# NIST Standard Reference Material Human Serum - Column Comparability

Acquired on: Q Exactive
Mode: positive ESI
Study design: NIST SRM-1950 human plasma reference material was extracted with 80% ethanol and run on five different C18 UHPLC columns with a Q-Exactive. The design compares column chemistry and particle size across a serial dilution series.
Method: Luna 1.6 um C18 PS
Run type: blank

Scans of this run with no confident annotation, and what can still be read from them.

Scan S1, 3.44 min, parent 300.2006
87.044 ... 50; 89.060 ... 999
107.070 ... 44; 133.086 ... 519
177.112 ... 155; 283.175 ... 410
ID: Neutral losses: NH3 to 283.175. Tentatively Hexaethylene glycol, OCCOCCOCCOCCOCCOCCO (C12H26O7, [M+NH4]+). (p = 0.53).
Structure candidates for C12H26O7 [M+NH4]+, most likely first: Hexaethylene glycol, OCCOCCOCCOCCOCCOCCO: 0.53; something else: 0.47

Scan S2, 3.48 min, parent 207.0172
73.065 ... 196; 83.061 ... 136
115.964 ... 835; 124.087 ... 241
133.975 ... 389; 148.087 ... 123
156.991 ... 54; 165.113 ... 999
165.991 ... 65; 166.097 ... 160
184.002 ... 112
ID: Formula: undetermined. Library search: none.

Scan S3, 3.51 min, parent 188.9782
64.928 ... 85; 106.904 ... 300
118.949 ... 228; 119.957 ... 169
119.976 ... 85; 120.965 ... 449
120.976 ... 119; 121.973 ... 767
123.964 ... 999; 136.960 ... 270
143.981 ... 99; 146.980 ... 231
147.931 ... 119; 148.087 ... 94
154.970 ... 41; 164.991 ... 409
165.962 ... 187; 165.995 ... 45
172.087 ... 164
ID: Reads as inorganic or metal-containing ion. (p = 0.80)

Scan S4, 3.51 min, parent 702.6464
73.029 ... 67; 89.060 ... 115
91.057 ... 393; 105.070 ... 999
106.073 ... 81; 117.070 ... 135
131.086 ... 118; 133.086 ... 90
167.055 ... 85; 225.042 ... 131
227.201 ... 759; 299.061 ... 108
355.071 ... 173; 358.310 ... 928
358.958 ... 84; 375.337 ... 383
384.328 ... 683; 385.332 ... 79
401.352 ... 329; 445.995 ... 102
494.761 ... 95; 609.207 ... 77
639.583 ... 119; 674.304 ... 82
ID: Formula: undetermined. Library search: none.

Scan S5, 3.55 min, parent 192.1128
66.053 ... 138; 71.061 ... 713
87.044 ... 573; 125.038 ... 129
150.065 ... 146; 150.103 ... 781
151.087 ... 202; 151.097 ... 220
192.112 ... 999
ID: Neutral losses: C2H2O to 150.103, C3H6 to 150.065. Ion C10H14N3O+, likely [M+H]+ of C10H13N3O; structure open. (p = 0.81)

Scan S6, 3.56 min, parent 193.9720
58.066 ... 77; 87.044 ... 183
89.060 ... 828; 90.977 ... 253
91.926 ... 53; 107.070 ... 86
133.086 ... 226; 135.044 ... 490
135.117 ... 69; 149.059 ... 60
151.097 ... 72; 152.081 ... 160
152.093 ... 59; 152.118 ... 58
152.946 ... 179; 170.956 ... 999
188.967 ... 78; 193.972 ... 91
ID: Formula: undetermined. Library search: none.

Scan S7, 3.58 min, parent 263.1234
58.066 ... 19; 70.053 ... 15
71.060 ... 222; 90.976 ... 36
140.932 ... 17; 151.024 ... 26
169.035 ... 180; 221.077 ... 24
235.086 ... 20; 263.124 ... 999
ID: Neutral losses: C3H6 to 221.077. Formula: undetermined. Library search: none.

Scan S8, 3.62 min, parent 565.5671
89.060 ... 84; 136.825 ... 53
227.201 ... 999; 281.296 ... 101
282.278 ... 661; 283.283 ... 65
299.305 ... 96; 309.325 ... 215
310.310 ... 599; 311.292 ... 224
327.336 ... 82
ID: Ion formula probably C36H73N2O2+. (p = 0.63).
Structure candidates for C36H72N2O2 [M+H]+, most likely first: N-[2-(hexadecanoylamino)ethyl]octadecanamide, CCCCCCCCCCCCCCCCCC(=O)NCCNC(=O)CCCCCCCCCCCCCCC: 0.35; N-[4-(hexadecanoylamino)butyl]hexadecanamide, CCCCCCCCCCCCCCCC(=O)NCCCCNC(=O)CCCCCCCCCCCCCCC: 0.05; something else: 0.60

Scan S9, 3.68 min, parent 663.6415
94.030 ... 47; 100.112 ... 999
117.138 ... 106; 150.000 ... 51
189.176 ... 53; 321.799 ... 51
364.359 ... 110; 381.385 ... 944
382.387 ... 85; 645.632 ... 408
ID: Neutral losses: H2O to 645.632. Ion formula probably C42H83N2O3+. (p = 0.79)

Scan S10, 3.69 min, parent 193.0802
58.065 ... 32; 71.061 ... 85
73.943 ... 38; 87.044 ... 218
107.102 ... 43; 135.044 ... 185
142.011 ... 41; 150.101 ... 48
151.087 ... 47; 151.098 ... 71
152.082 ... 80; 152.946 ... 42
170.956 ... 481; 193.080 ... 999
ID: Formula: undetermined. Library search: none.

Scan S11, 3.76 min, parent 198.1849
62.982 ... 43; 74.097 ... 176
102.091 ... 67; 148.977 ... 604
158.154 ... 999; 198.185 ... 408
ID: Ion C12H24NO+, likely [M+H]+ of C12H23NO; structure open. (p = 0.84)

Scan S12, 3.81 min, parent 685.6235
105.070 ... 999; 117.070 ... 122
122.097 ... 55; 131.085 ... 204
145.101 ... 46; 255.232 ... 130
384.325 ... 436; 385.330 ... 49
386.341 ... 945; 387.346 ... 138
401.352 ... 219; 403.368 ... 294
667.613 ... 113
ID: Neutral losses: H2O to 667.613. Ion C44H81N2O3+, likely [M+H]+ of C44H80N2O3; structure open. (p = 0.83).
Structure candidates for C44H80N2O3 [M+H]+, most likely first: CCCCCCCCCCCCCCCCCC(=O)NCc1cccc(CNC(=O)CCCCCCCCCCC(O)CCCCCC)c1: 0.30; something else: 0.70

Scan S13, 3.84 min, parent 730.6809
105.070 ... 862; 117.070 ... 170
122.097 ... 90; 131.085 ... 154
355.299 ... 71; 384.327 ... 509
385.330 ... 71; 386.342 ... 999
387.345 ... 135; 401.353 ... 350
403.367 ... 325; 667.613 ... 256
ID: Formula candidates: C46H88N3O3+ (93% of fragment height). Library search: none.

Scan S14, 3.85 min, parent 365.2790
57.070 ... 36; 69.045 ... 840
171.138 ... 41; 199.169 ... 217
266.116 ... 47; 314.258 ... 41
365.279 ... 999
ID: Ion C21H37N2O3+, likely [M+H]+ of C21H36N2O3; structure open. (p = 0.72)

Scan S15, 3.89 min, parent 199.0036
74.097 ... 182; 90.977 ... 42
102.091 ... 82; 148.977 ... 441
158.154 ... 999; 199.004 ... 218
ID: Formula: undetermined. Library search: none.
